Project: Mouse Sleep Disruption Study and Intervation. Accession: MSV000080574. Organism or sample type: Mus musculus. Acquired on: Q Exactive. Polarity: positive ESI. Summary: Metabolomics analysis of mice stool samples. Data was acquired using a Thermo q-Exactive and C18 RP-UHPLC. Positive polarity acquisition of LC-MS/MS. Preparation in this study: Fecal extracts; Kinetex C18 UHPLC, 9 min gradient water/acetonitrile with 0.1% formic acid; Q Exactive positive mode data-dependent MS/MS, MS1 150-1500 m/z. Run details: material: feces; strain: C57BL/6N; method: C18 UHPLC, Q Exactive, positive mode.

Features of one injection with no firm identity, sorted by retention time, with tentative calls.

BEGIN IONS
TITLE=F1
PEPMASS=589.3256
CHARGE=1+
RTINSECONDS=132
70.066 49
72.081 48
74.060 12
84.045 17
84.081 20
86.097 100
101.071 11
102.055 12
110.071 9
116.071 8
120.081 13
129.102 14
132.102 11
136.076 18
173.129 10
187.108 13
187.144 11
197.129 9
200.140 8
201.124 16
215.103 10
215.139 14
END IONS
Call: Small ions: 116.071 C5H10NO2+, 102.055 C4H8NO2+, 101.071 C4H9N2O+, 86.097 C5H12N+, 84.081 C5H10N+, 84.045 C4H6NO+, 74.060 C3H8NO+, 72.081 C4H10N+, 70.066 C4H8N+.

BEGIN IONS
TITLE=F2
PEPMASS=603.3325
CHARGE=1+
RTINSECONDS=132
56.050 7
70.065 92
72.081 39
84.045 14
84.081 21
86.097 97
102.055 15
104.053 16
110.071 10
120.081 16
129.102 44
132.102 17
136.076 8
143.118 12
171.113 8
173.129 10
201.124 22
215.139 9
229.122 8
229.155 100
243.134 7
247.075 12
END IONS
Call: Ion formula probably C26H47N6O10+. Another ion of the same compound would help confirm this. Estimated probability 0.85.
Fragment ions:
m/z 247.075 C17H11O2+
m/z 243.134 C11H19N2O4+
m/z 229.155 C11H21N2O3+
m/z 229.122 C15H17O2+
m/z 215.139 C10H19N2O3+
m/z 201.124 C9H17N2O3+
m/z 173.129 C8H17N2O2+
m/z 171.113 C8H15N2O2+
m/z 143.118 C7H15N2O+
m/z 136.076 C8H10NO+
m/z 132.102 C6H14NO2+
m/z 110.071 C5H8N3+
m/z 102.055 C4H8NO2+
m/z 86.097 C5H12N+
m/z 84.081 C5H10N+
m/z 84.045 C4H6NO+
m/z 72.081 C4H10N+
m/z 70.065 C4H8N+
m/z 56.050 C3H6N+

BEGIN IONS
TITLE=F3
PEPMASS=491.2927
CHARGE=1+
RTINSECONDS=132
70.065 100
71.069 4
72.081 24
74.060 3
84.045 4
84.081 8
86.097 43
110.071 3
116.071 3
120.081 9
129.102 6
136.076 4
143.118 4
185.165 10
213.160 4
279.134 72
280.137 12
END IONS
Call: Small ions: 86.097 C5H12N+, 84.081 C5H10N+, 72.081 C4H10N+, 70.065 C4H8N+. Candidate ion formulas, none certain: C27H43N2O4S+, score 0.16.

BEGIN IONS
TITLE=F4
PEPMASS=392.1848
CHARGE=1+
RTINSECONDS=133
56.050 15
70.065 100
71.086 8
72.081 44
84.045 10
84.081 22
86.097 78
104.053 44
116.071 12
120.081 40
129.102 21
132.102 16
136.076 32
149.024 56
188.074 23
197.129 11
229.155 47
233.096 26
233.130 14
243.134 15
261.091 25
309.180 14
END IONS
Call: Likely formula C16H29N3O6S ([M+H]+, ion C16H30N3O6S+). Estimated probability 0.77.
Fragment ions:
m/z 309.180 C16H25N2O4+ loss of H5NO2S
m/z 261.091 C10H17N2O4S+ loss of C6H13NO2
m/z 243.134 C11H19N2O4+ loss of C5H11NO2S
m/z 233.096 C9H17N2O3S+ loss of C7H13NO3
m/z 229.155 C11H21N2O3+ loss of C5H9NO3S
m/z 197.129 C10H17N2O2+ loss of C6H13NO4S
m/z 188.074 C8H14NO2S+
m/z 149.024 C8H5O3+
m/z 136.076 C8H10NO+
m/z 132.102 C6H14NO2+
m/z 116.071 C5H10NO2+
m/z 104.053 C4H10NS+
m/z 86.097 C5H12N+
m/z 84.081 C5H10N+
m/z 84.045 C4H6NO+
m/z 72.081 C4H10N+
m/z 71.086 C5H11+
m/z 70.065 C4H8N+
m/z 56.050 C3H6N+

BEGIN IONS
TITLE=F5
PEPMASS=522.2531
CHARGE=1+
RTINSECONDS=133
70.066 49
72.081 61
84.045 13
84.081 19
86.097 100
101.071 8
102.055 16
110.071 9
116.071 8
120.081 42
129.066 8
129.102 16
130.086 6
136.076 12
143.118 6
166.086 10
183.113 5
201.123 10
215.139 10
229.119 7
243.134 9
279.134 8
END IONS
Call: Small ions: 129.066 C5H9N2O2+, 116.071 C5H10NO2+, 102.055 C4H8NO2+, 101.071 C4H9N2O+, 86.097 C5H12N+, 84.081 C5H10N+, 84.045 C4H6NO+, 72.081 C4H10N+, 70.066 C4H8N+.

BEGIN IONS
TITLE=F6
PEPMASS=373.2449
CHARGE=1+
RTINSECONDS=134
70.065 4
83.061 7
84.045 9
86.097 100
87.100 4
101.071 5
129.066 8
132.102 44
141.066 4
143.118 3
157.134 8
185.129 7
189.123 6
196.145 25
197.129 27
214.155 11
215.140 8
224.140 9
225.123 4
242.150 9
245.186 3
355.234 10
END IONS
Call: [M+H]+ of C17H32N4O5; a weak lead is Gln-Leu-Ile, CCC(C)C(NC(=O)C(CC(C)C)NC(=O)C(N)CCC(N)=O)C(=O)O or something close to it. Estimated probability 0.51.
Fragment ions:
m/z 355.234 C17H31N4O4+ loss of H2O
m/z 242.150 C11H20N3O3+ loss of C6H13NO2
m/z 225.123 C11H17N2O3+ loss of C6H16N2O2
m/z 224.140 C11H18N3O2+ loss of C6H15NO3
m/z 215.140 C10H19N2O3+ loss of C7H14N2O2
m/z 214.155 C10H20N3O2+ loss of C7H13NO3
m/z 197.129 C10H17N2O2+ loss of C7H16N2O3
m/z 196.145 C10H18N3O+ loss of C7H15NO4
m/z 189.123 C8H17N2O3+ loss of C9H16N2O2
m/z 185.129 C9H17N2O2+ loss of C8H16N2O3
m/z 157.134 C8H17N2O+
m/z 141.066 C6H9N2O2+
m/z 132.102 C6H14NO2+
m/z 129.066 C5H9N2O2+
m/z 101.071 C4H9N2O+
m/z 86.097 C5H12N+
m/z 84.045 C4H6NO+
m/z 83.061 C4H7N2+

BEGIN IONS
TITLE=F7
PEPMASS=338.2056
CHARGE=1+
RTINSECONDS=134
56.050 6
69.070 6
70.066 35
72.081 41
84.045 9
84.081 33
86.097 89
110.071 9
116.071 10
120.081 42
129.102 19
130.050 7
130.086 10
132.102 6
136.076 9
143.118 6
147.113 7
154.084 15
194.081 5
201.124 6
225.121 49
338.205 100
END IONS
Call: Likely formula C15H29N3O4 ([M+Na]+, ion C15H29N3NaO4+). Estimated probability 0.84.
Fragment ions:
m/z 338.205 precursor
m/z 225.121 C9H18N2NaO3+ loss of C6H11NO
m/z 201.124 C9H17N2O3+ loss of C6H12NNaO
m/z 154.084 C6H13NNaO2+ loss of C9H16N2O2
m/z 147.113 C6H15N2O2+ loss of C9H14NNaO2
m/z 143.118 C7H15N2O+ loss of C8H14NNaO3
m/z 136.076 C8H10NO+
m/z 132.102 C6H14NO2+
m/z 130.050 C5H8NO3+
m/z 116.071 C5H10NO2+
m/z 110.071 C5H8N3+
m/z 86.097 C5H12N+
m/z 84.081 C5H10N+
m/z 84.045 C4H6NO+
m/z 72.081 C4H10N+
m/z 70.066 C4H8N+
m/z 69.070 C5H9+
m/z 56.050 C3H6N+

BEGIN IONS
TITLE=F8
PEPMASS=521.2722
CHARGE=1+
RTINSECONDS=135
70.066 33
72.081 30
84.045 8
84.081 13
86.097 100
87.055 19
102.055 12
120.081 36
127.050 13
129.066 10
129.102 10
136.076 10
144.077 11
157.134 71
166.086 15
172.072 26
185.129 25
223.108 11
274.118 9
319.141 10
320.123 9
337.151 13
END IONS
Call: Likely formula C24H36N6O7 ([M+H]+, ion C24H37N6O7+). A better scan would help confirm this. Estimated probability 0.92.
Fragment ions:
m/z 337.151 C15H21N4O5+ loss of C9H16N2O2
m/z 319.141 C15H19N4O4+
m/z 274.118 C14H16N3O3+
m/z 223.108 C11H15N2O3+
m/z 185.129 C9H17N2O2+
m/z 172.072 C6H10N3O3+
m/z 166.086 C9H12NO2+
m/z 157.134 C8H17N2O+
m/z 144.077 C5H10N3O2+
m/z 136.076 C8H10NO+
m/z 129.066 C5H9N2O2+
m/z 127.050 C5H7N2O2+
m/z 102.055 C4H8NO2+
m/z 87.055 C3H7N2O+
m/z 86.097 C5H12N+
m/z 84.081 C5H10N+
m/z 84.045 C4H6NO+
m/z 72.081 C4H10N+
m/z 70.066 C4H8N+
Ranked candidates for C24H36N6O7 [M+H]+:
CCC(C)C(NC(=O)CNC(=O)C(Cc1ccccc1)NC(=O)C(C)N)C(=O)NC(CC(N)=O)C(=O)O 40%
something else 60%
